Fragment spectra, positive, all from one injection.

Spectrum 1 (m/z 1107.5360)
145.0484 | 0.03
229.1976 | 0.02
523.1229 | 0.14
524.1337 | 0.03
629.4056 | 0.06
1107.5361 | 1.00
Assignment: Best ion formula, uncertain: C54H84NaO22+. A better scan would help confirm this. Retention 5.5 min.

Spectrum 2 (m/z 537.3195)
85.0277 | 0.12 <C4H5O2+>
126.0216 | 0.23 <C2H8NO3S+>
144.1005 | 0.19
145.0995 | 0.07
205.1924 | 0.07
227.1761 | 0.07
251.2001 | 0.10 <C16H27O2+>
269.2074 | 0.07
287.2194 | 0.15
358.2032 | 0.24 <C18H32NO4S+ (loss of C7H17NO4)>
376.2128 | 0.10
411.3206 | 0.11 <C23H43N2O4+ (loss of C2H6O4S)>
412.3058 | 0.64 <C23H42NO5+ (loss of C2H7NO3S)>
413.3092 | 0.23
453.1593 | 0.08
520.3218 | 0.07
534.2692 | 0.07
537.3214 | 1.00 <precursor>
Assignment: Ion C25H49N2O8S+, likely [M+H]+ of C25H48N2O8S; structure open. Likely class: Fatty Acyls. (p = 0.89). Retention 4.6 min.
Structure candidates for C25H48N2O8S [M+H]+, most likely first: C[N+](C)(C)CC(CC(=O)[O-])OC(=O)CCCCCCCCCCCCCCC(=O)NCCS(=O)(=O)O (in silico) (22%) | none of these (78%)

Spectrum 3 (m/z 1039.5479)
127.0384 | 0.09 <C6H7O3+>
141.0180 | 0.05 <C6H5O4+>
145.0492 | 0.26 <C6H9O4+>
147.0641 | 0.05 <C6H11O4+>
201.1631 | 0.06 <C15H21+>
203.1796 | 0.07 <C15H23+>
217.1950 | 0.10 <C16H25+>
365.3214 | 0.05
405.3508 | 0.23 <C30H45+>
406.3548 | 0.08
423.3622 | 1.00 <C30H47O+>
424.3657 | 0.34
425.3698 | 0.06
441.3727 | 0.06 <C30H49O2+>
567.4034 | 0.14
568.4073 | 0.07
581.3834 | 0.09 <C36H53O6+>
599.3947 | 0.08 <C36H55O7+>
Assignment: Likely 3-Rha(1-2)Ara(1-2)GluA-22-DDMP Soyasaponenol B (NMR), CC1=C(O)C(=O)CC(OC2CC(C)(C)CC3C4=CCC5C6(C)CCC(OC7OC(C(=O)O)C(O)C(O)C7OC7OCC(O)C(O)C7OC7OC(C)C(O)C(O)C7O)C(C)(CO)C6CCC5(C)C4(C)CCC23C)O1 or a close isomer (C53H82O20, [M+H]+). (p = 0.80). Retention 5.7 min.
Structure candidates for C53H82O20 [M+H]+, most likely first: 3-Rha(1-2)Ara(1-2)GluA-22-DDMP Soyasaponenol B (NMR), CC1=C(O)C(=O)CC(OC2CC(C)(C)CC3C4=CCC5C6(C)CCC(OC7OC(C(=O)O)C(O)C(O)C7OC7OCC(O)C(O)C7OC7OC(C)C(O)C(O)C7O)C(C)(CO)C6CCC5(C)C4(C)CCC23C)O1 (80%) | none of these (20%)

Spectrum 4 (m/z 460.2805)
120.9665 | 0.03
164.1502 | 0.04
165.0912 | 0.05 <C10H13O2+>
176.9931 | 0.32
195.0056 | 0.05
201.1655 | 0.04
203.1804 | 0.08
399.2272 | 0.05 <C19H37NaO5P+ (loss of C2H7NO)>
401.2354 | 0.03
417.2374 | 1.00 <C19H39NaO6P+ (loss of C2H5N)>
418.2387 | 0.17
419.2517 | 0.11 <C19H41NaO6P+ (loss of C2H3N)>
460.2800 | 0.05 <precursor>
Assignment: Best ion formula, uncertain: C21H44NNaO6P+. This ion alone may not settle the call. (p = 0.83). Retention 6.6 min.

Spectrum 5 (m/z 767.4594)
109.1003 | 0.14 <C8H13+>
135.1163 | 0.15 <C10H15+>
141.0180 | 0.55 <C6H5O4+>
149.1318 | 0.16 <C11H17+>
159.0289 | 0.18 <C6H7O5+>
163.1484 | 0.15 <C12H19+>
177.1644 | 0.14 <C13H21+>
189.1634 | 0.18 <C14H21+>
203.1783 | 0.28 <C15H23+>
207.1730 | 0.14 <C14H23O+>
215.1756 | 0.13
217.1950 | 0.17 <C16H25+>
221.1893 | 0.13 <C15H25O+>
405.3534 | 0.16
423.3620 | 1.00 <C30H47O+>
424.3656 | 0.31
441.3737 | 0.78
442.3765 | 0.27
Assignment: Likely Soyasaponin IV, CC1(C)CC(O)C2(C)CCC3(C)C(=CCC4C5(C)CCC(OC6OC(C(=O)O)C(O)C(O)C6OC6OCC(O)C(O)C6O)C(C)(CO)C5CCC43C)C2C1 or a close isomer (C41H66O13, [M+H]+). (p = 0.85). Retention 5.5 min.
Structure candidates for C41H66O13 [M+H]+, most likely first: Soyasaponin IV, CC1(C)CC(O)C2(C)CCC3(C)C(=CCC4C5(C)CCC(OC6OC(C(=O)O)C(O)C(O)C6OC6OCC(O)C(O)C6O)C(C)(CO)C5CCC43C)C2C1 (31%) | CC1(C)CC(O)C2(C)CCC3(C)C(=CCC4C5(C)CCC(OC6OC(C(=O)O)C(O)C(O)C6OC6OC(CO)C(O)C6O)C(C)(CO)C5CCC43C)C2C1 (5%) | none of these (64%)

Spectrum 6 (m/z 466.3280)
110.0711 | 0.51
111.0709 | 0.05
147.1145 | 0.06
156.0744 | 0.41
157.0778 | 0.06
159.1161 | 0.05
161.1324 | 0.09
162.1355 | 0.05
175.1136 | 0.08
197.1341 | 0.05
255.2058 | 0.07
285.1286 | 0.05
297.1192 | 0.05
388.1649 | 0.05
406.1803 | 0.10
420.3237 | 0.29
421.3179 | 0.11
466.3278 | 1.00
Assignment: Ion formula C25H44N3O5+; adduct and structure open. A better scan would help confirm this. Retention 4.7 min.

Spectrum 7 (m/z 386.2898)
67.0543 | 0.06 <C5H7+>
81.0684 | 0.11
83.0843 | 0.16
84.0893 | 0.04
85.0299 | 0.04
95.0852 | 0.58 <C7H11+>
96.0874 | 0.05
97.1013 | 0.10 <C7H13+>
109.1008 | 0.68 <C8H13+>
110.1057 | 0.04
123.1161 | 0.20 <C9H15+>
144.1019 | 0.12 <C7H14NO2+>
156.0794 | 0.03
165.1640 | 0.34 <C12H21+>
183.1741 | 0.25 <C12H23O+>
184.1822 | 0.05
229.1047 | 0.04
386.2902 | 1.00 <precursor>
Assignment: Ion C21H40NO5+, likely [M+H]+ of C21H39NO5; structure open. (p = 0.84). Retention 5.3 min.

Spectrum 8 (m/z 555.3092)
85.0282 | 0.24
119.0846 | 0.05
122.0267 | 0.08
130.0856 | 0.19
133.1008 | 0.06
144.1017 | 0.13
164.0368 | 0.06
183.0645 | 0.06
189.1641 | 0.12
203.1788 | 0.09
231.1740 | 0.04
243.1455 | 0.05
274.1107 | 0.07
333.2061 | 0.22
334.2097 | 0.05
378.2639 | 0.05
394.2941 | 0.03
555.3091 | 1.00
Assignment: Tentative formulas, best first: C28H47N2O7S+, score 0.53. Under C28H47N2O7S+: fragments: 394.2941 C23H40NO4+, 378.2639 C22H36NO4+, 333.2061 C20H29O4+, 274.1107 C12H20NO4S+, 231.1740 C16H23O+, 203.1788 C15H23+, 189.1641 C14H21+, 183.0645 C9H11O4+, 164.0368 C5H10NO3S+, 144.1017 C7H14NO2+, 133.1008 C10H13+, 130.0856 C6H12NO2+, 122.0267 C3H8NO2S+, 119.0846 C9H11+, 85.0282 C4H5O2+. Retention 5.2 min.

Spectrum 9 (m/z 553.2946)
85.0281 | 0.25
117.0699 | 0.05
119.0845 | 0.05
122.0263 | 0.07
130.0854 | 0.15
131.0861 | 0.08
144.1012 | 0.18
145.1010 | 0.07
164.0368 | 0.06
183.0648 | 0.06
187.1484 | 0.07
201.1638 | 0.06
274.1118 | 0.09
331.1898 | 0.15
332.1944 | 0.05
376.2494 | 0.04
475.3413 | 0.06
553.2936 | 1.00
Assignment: Small ions: 145.1010 C11H13+, 144.1012 C7H14NO2+, 117.0699 C9H9+, 85.0281 C4H5O2+. Retention 4.9 min.

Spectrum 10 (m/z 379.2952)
147.0795 | 0.28 <C10H11O+>
151.0743 | 0.18 <C9H11O2+>
159.1160 | 0.22 <C12H15+>
161.1325 | 0.16 <C12H17+>
163.0755 | 0.21 <C10H11O2+>
171.1171 | 0.33 <C13H15+>
199.1480 | 0.23 <C15H19+ (loss of C7H20N2O3)>
213.1638 | 0.22
227.1797 | 0.17
231.1368 | 0.21
245.1882 | 0.18
273.1864 | 0.18
281.2267 | 0.32 <C21H29+ (loss of CH10N2O3)>
341.2471 | 1.00
342.2512 | 0.23
344.2571 | 0.43 <C22H34NO2+ (loss of H2O + NH3)>
361.2839 | 0.49 <C22H37N2O2+ (loss of H2O)>
379.2940 | 0.16 <precursor>
Assignment: Ion C22H39N2O3+, likely [M+H]+ of C22H38N2O3; structure open. A better scan would help confirm this. (p = 0.82). Retention 4.8 min.

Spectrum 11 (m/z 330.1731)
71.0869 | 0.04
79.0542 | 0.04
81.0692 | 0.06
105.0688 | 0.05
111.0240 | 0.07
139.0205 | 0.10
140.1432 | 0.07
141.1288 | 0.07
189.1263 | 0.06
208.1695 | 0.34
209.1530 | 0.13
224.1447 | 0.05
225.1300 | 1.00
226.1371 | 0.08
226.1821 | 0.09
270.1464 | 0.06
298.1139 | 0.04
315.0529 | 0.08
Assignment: Tentative formulas, best first: C16H28NO4S+, score 0.68. The first would be C16H27NO4S as [M+H]+. Under C16H28NO4S+: fragment formulas: 225.1300 C13H21OS+, 209.1530 C13H21O2+, 208.1695 C13H22NO+, 189.1263 C13H17O+, 140.1432 C9H18N+, 139.0205 C7H7OS+, 105.0688 C8H9+, 81.0692 C6H9+, 79.0542 C6H7+. Retention 4.8 min.

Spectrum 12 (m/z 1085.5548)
127.0387 | 0.11 <C6H7O3+>
141.0181 | 0.08 <C6H5O4+>
145.0491 | 0.33 <C6H9O4+>
163.0604 | 0.18 <C6H11O5+>
201.1651 | 0.05
203.1796 | 0.07 <C15H23+>
205.1597 | 0.05
217.1949 | 0.10 <C16H25+>
365.3215 | 0.05
405.3512 | 0.25 <C30H45+>
406.3570 | 0.06
423.3619 | 1.00 <C30H47O+>
424.3648 | 0.30
425.3673 | 0.06
441.3741 | 0.05
567.4032 | 0.14
581.3839 | 0.08
599.3957 | 0.10
Assignment: Likely CC1=C(O)C(=O)CC(OC2CC(C)(C)CC3C4=CCC5C6(C)CCC(OC7OC(C(=O)O)C(O)C(O)C7OC7OC(CO)C(O)C(O)C7OC7OC(CO)C(O)C(O)C7O)C(C)(CO)C6CCC5(C)C4(C)CCC23C)O1 or a close isomer (C54H84O22, [M+H]+). Likely class: Prenol lipids. (p = 0.70). Retention 5.5 min.
Structure candidates for C54H84O22 [M+H]+, most likely first: CC1=C(O)C(=O)CC(OC2CC(C)(C)CC3C4=CCC5C6(C)CCC(OC7OC(C(=O)O)C(O)C(O)C7OC7OC(CO)C(O)C(O)C7OC7OC(CO)C(O)C(O)C7O)C(C)(CO)C6CCC5(C)C4(C)CCC23C)O1 (70%) | CC1=C(O)C(=O)CC(OC23CCC(C)(C)CC2C2=CCC4C5(C)CCC(OC6OC(C(=O)O)C(O)C(O)C6OC6OC(CO)C(O)C(O)C6OC6OC(CO)C(O)C(O)C6O)C(C)(CO)C5CCC4(C)C2(C)CC3C)O1 (7%) | none of these (23%)

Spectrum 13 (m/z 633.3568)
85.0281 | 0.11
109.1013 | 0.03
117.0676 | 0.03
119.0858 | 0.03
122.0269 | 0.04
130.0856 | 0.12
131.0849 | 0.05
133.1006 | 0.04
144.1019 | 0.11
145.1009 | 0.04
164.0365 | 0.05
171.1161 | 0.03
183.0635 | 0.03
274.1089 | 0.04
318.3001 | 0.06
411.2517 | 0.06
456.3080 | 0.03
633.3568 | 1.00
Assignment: Small ions: 171.1161 C13H15+, 145.1009 C11H13+, 144.1019 C7H14NO2+, 133.1006 C10H13+, 131.0849 C10H11+, 130.0856 C6H12NO2+, 119.0858 C9H11+, 109.1013 C8H13+, 85.0281 C4H5O2+. Retention 5.8 min.

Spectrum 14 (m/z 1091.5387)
85.0287 | 0.01 <C4H5O2+>
101.0230 | 0.01 <C4H5O3+>
127.0388 | 0.04 <C6H7O3+>
129.0533 | 0.02
145.0494 | 0.08 <C6H9O4+>
147.0646 | 0.02 <C6H11O4+>
331.0990 | 0.01 <C12H20NaO9+>
405.3530 | 0.02
423.3610 | 0.05 <C30H47O+>
424.3663 | 0.01
445.1295 | 0.01 <C17H26NaO12+>
482.2346 | 0.01
507.1328 | 0.13
508.1361 | 0.02
963.4668 | 0.03
964.4752 | 0.02
981.4800 | 0.01
1091.5400 | 1.00 <precursor>
Assignment: Likely Soyasaponin bg, CC1=C(O)C(=O)CC(OC2CC(C)(C)CC3C4=CCC5C6(C)CCC(OC7OC(C(=O)O)C(O)C(O)C7OC7OC(CO)C(O)C(O)C7OC7OC(C)C(O)C(O)C7O)C(C)(CO)C6CCC5(C)C4(C)CCC23C)O1 or a close isomer (C54H84O21, [M+Na]+). (p = 0.74). Retention 5.6 min.
Structure candidates for C54H84O21 [M+Na]+, most likely first: Soyasaponin bg, CC1=C(O)C(=O)CC(OC2CC(C)(C)CC3C4=CCC5C6(C)CCC(OC7OC(C(=O)O)C(O)C(O)C7OC7OC(CO)C(O)C(O)C7OC7OC(C)C(O)C(O)C7O)C(C)(CO)C6CCC5(C)C4(C)CCC23C)O1 (48%) | none of these (52%)

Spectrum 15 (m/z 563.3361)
85.0268 | 0.13
109.1024 | 0.05
121.1004 | 0.09 <C9H13+>
126.0210 | 0.36
135.1166 | 0.11 <C10H15+>
144.1017 | 0.13 <C7H14NO2+>
149.1312 | 0.05 <C11H17+>
162.1092 | 0.04
277.2156 | 0.29 <C18H29O2+>
278.2142 | 0.04 <C14H32NO2S+>
379.2532 | 0.08 <C22H37NO2S+•>
384.2205 | 0.07 <C20H34NO4S+ (loss of C7H17NO4)>
402.2269 | 0.08
437.3392 | 0.15
438.3217 | 0.73 <C25H44NO5+ (loss of C2H7NO3S)>
439.3240 | 0.18
451.2507 | 0.07 <C25H39O5S+ (loss of C2H12N2O3)>
563.3353 | 1.00 <precursor>
Assignment: Best ion formula, uncertain: C27H51N2O8S+. (p = 0.72). Retention 4.9 min.
Structure candidates for C27H50N2O8S [M+H]+, most likely first: C[N+](C)(C)CC(CC(=O)[O-])OC(=O)CCCCCCCC=CCCCCCCCC(=O)NCCS(=O)(=O)O (in silico) (18%) | none of these (82%)

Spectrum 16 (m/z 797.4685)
141.0174 | 0.58 <C6H5O4+>
145.0487 | 0.11 <C6H9O4+>
149.1325 | 0.11 <C11H17+>
159.0292 | 0.21 <C6H7O5+>
163.0589 | 0.14 <C6H11O5+>
177.0405 | 0.12
177.1634 | 0.18 <C13H21+>
203.1797 | 0.44 <C15H23+>
215.1789 | 0.15 <C16H23+>
217.1949 | 0.28 <C16H25+>
221.1894 | 0.14 <C15H25O+>
229.1958 | 0.12
247.2042 | 0.15 <C17H27O+>
405.3491 | 0.14
423.3618 | 1.00 <C30H47O+>
424.3646 | 0.30
441.3733 | 0.82 <C30H49O2+>
442.3752 | 0.28
Assignment: [M+H]+ of C42H68O14; a weak lead is Soyasaponin III, CC1(C)CC(O)C2(C)CCC3(C)C(=CCC4C5(C)CCC(OC6OC(C(=O)O)C(O)C(O)C6OC6OC(CO)C(O)C(O)C6O)C(C)(CO)C5CCC43C)C2C1 or something close to it. Likely class: Prenol lipids. (p = 0.69). Retention 5.4 min.
Structure candidates for C42H68O14 [M+H]+, most likely first: Soyasaponin III, CC1(C)CC(O)C2(C)CCC3(C)C(=CCC4C5(C)CCC(OC6OC(C(=O)O)C(O)C(O)C6OC6OC(CO)C(O)C(O)C6O)C(C)(CO)C5CCC43C)C2C1 (69%) | CC1(C)CC2C3=CCC4C5(C)CCC(OC6OC(C(=O)O)C(O)C(O)C6OC6OC(CO)C(O)C(O)C6O)C(C)(CO)C5CCC4(C)C3(C)CCC2(C)CC1O (7%) | none of these (24%)

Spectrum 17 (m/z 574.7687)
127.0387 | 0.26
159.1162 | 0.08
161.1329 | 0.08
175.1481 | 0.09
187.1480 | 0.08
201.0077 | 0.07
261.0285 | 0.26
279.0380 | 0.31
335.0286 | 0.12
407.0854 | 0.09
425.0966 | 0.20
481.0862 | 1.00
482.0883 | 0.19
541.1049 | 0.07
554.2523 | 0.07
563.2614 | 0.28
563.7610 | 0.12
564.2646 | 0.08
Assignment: Small ions: 159.1162 C12H15+, 127.0387 C6H7O3+. Retention 5.6 min.

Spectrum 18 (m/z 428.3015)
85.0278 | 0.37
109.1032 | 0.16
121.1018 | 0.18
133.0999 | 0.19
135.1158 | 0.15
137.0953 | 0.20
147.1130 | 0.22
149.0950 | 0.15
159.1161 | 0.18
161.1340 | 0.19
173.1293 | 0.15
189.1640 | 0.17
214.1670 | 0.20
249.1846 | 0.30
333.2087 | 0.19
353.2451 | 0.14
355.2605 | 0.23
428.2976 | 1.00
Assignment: Ion formula C23H42NO6+; adduct and structure open. A better scan would help confirm this. Retention 4.9 min.

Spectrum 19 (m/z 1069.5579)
127.0384 | 0.08 <C6H7O3+>
141.0178 | 0.07 <C6H5O4+>
145.0491 | 0.28 <C6H9O4+>
147.0645 | 0.06 <C6H11O4+>
201.1636 | 0.05 <C15H21+>
203.1791 | 0.06 <C15H23+>
217.1946 | 0.09 <C16H25+>
365.3206 | 0.05 <C27H41+>
405.3511 | 0.24 <C30H45+>
406.3539 | 0.08
423.3618 | 1.00 <C30H47O+>
424.3650 | 0.34
425.3678 | 0.07
441.3718 | 0.06 <C30H49O2+>
567.4028 | 0.13
568.4074 | 0.06
581.3824 | 0.07
599.3942 | 0.08 <C36H55O7+>
Assignment: Likely Soyasaponin bg, CC1=C(O)C(=O)CC(OC2CC(C)(C)CC3C4=CCC5C6(C)CCC(OC7OC(C(=O)O)C(O)C(O)C7OC7OC(CO)C(O)C(O)C7OC7OC(C)C(O)C(O)C7O)C(C)(CO)C6CCC5(C)C4(C)CCC23C)O1 or a close isomer (C54H84O21, [M+H]+). (p = 0.72). Retention 5.6 min.
Structure candidates for C54H84O21 [M+H]+, most likely first: Soyasaponin bg, CC1=C(O)C(=O)CC(OC2CC(C)(C)CC3C4=CCC5C6(C)CCC(OC7OC(C(=O)O)C(O)C(O)C7OC7OC(CO)C(O)C(O)C7OC7OC(C)C(O)C(O)C7O)C(C)(CO)C6CCC5(C)C4(C)CCC23C)O1 (72%) | none of these (28%)

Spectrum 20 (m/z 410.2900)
85.0281 | 0.12 <C4H5O2+>
91.0539 | 0.10 <C7H7+>
93.0684 | 0.07
95.0849 | 0.08 <C7H11+>
105.0701 | 0.07 <C8H9+>
107.0856 | 0.11 <C8H11+>
109.1007 | 0.32 <C8H13+>
119.0858 | 0.24 <C9H11+>
121.1012 | 0.09 <C9H13+>
123.1168 | 0.06 <C9H15+>
133.1006 | 0.24 <C10H13+>
144.1017 | 0.19 <C7H14NO2+>
147.1166 | 0.11 <C11H15+>
163.1473 | 0.14 <C12H19+>
189.1638 | 0.48 <C14H21+>
190.1681 | 0.07
207.1735 | 0.13 <C14H23O+>
410.2892 | 1.00 <precursor>
Assignment: Ion C23H40NO5+, likely [M+H]+ of C23H39NO5; structure open. (p = 0.83). Retention 5.4 min.

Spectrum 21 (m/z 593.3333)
180.1017 | 1.00 <C10H14NO2+>
181.1044 | 0.12
301.1550 | 0.05 <C17H21N2O3+>
303.1704 | 0.41 <C17H23N2O3+>
304.1686 | 0.06 <C21H22NO+>
343.1673 | 0.09
344.1689 | 0.04
468.2479 | 0.06 <C26H34N3O5+ (loss of C7H11NO)>
555.2656 | 0.06
573.2687 | 0.03
Assignment: Tentatively Urobilinogen, CCC1=C(C)C(Cc2[nH]c(Cc3[nH]c(CC4NC(=O)C(C)=C4CC)c(C)c3CCC(=O)O)c(CCC(=O)O)c2C)NC1=O (C33H44N4O6, [M+H]+). Likely class: Tetrapyrroles and derivatives. (p = 0.63). Retention 5.3 min.
Structure candidates for C33H44N4O6 [M+H]+, most likely first: Urobilinogen, CCC1=C(C)C(Cc2[nH]c(Cc3[nH]c(CC4NC(=O)C(C)=C4CC)c(C)c3CCC(=O)O)c(CCC(=O)O)c2C)NC1=O (63%) | CCC1=C(C)C(Cc2[nH]c(Cc3[nH]c(CC4NC(=O)C(CC)=C4C)c(C)c3CCC(=O)O)c(CCC(=O)O)c2C)NC1=O (6%) | none of these (31%)

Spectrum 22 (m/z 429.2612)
85.0276 | 0.12 <C4H5O2+>
95.0854 | 0.04 <C7H11+>
119.0831 | 0.04
121.1010 | 0.06 <C9H13+>
133.1007 | 0.09 <C10H13+>
135.1156 | 0.06 <C10H15+>
137.0960 | 0.05 <C9H13O+>
147.1176 | 0.06
149.0950 | 0.04 <C10H13O+>
151.1119 | 0.05 <C10H15O+>
153.0891 | 0.03 <C7H14NaO2+>
161.1314 | 0.05 <C12H17+>
213.1641 | 0.06 <C16H21+>
231.1756 | 0.05
249.1875 | 0.15
250.1867 | 0.04
351.2186 | 0.06
429.2619 | 1.00 <precursor>
Assignment: Best ion formula, uncertain: C24H38NaO5+. (p = 0.53). Retention 4.9 min.

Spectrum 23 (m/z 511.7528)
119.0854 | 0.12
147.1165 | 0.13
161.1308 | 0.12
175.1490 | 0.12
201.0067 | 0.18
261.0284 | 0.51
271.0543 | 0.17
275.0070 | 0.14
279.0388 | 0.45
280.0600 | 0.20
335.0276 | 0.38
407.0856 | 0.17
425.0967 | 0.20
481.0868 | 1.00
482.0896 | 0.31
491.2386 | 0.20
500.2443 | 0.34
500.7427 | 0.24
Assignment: Small ions: 147.1165 C11H15+, 119.0854 C9H11+. Retention 5.3 min.

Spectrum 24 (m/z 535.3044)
126.0206 | 0.13
142.9381 | 1.00
147.1170 | 0.06 <C11H15+>
148.0035 | 0.45
148.0602 | 0.10 <C5H10NO4+>
249.1845 | 0.11 <C16H25O2+>
359.2366 | 0.06 <C18H35N2O3S+ (loss of C7H12O5)>
395.2552 | 0.10 <C18H39N2O5S+ (loss of C7H8O3)>
410.2917 | 0.21 <C20H44NO5S+ (loss of C5H3NO3)>
413.2659 | 0.20 <C18H41N2O6S+ (loss of C7H6O2)>
417.2656 | 0.06 <C22H41O5S+ (loss of C3H6N2O3)>
462.2687 | 0.09
484.2483 | 0.23 <C25H40O7S+•>
485.2518 | 0.06
502.2569 | 0.18 <C25H42O8S+•>
520.2696 | 0.09
533.2158 | 0.33
535.3040 | 0.31 <precursor>
Assignment: Best ion formula, uncertain: C25H47N2O8S+. A better scan would help confirm this. (p = 0.73). Retention 4.4 min.
Structure candidates for C25H46N2O8S [M+H]+, most likely first: C[N+](C)(C)CC(CC(=O)[O-])OC(=O)CCCCCCCC=CCCCCCC(=O)NCCS(=O)(=O)O (in silico) (13%) | none of these (87%)

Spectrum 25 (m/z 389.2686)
119.0850 | 0.10 <C9H11+>
145.1011 | 0.19 <C11H13+>
147.1171 | 0.11 <C11H15+>
159.1165 | 0.19 <C12H15+>
161.1324 | 0.08 <C12H17+>
171.1162 | 0.18 <C13H15+>
173.1318 | 0.12 <C13H17+>
185.1325 | 0.09 <C14H17+>
197.1328 | 0.09 <C15H17+ (loss of C9H20O4)>
199.1472 | 0.17 <C15H19+ (loss of C9H18O4)>
213.1635 | 0.22 <C16H21+ (loss of C8H16O4)>
227.1792 | 0.14 <C17H23+ (loss of C7H14O4)>
239.1792 | 0.18 <C18H23+ (loss of C6H14O4)>
254.2030 | 0.22 <C19H26+•>
261.1480 | 0.15 <C16H21O3+ (loss of C8H16O)>
289.1807 | 0.11
371.2581 | 1.00 <C24H35O3+ (loss of H2O)>
372.2613 | 0.24
Assignment: Tentatively alpha-Phocaecholic acid, CC(CC(O)C(=O)O)C1CCC2C3C(O)CC4CC(O)CCC4(C)C3CC(O)C12C (C24H40O6, [M+H-2H2O]+). Likely class: Steroids and steroid derivatives. (p = 0.67). Retention 4.5 min.
Structure candidates for C24H40O6 [M+H-2H2O]+, most likely first: alpha-Phocaecholic acid, CC(CC(O)C(=O)O)C1CCC2C3C(O)CC4CC(O)CCC4(C)C3CC(O)C12C (67%) | CC(CC(O)C(=O)O)C1CC(O)C2C3C(O)CC4CC(O)CCC4(C)C3CCC12C (4%) | CC(CCC(=O)O)C1(O)CCC2C3C(O)CC4CC(O)CCC4(C)C3CC(O)C21C (3%) | none of these (26%)

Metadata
Source: Mus musculus
Instrument: maXis
Study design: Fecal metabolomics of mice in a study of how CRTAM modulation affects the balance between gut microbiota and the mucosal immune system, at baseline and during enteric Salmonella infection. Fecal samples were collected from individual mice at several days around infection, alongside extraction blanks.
Material: feces
Sex: female
Treatment: Salmonella infection
Method: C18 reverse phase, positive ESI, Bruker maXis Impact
Extract: 50% methanol
Time: day 15
Health: unhealthy (Salmonella infected)
Project: SEED - Mouse Fecal Samples
Keywords: mouse, fecal, CMI, SEED
Accession: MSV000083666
